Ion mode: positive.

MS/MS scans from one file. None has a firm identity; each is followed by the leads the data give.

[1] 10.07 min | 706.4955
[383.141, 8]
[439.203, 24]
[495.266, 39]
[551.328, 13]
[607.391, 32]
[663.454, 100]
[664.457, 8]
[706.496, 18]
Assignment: Formula candidates: C44H69NO4P+, score 0.12. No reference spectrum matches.

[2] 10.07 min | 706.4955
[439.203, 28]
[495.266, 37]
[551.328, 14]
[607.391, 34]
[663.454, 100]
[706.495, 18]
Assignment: Formula candidates: C44H69NO4P+, score 0.17. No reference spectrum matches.

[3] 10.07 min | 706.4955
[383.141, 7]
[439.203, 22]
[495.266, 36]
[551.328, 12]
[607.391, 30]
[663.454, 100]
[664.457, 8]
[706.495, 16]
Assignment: Formula candidates: C44H69NO4P+, score 0.14. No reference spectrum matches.
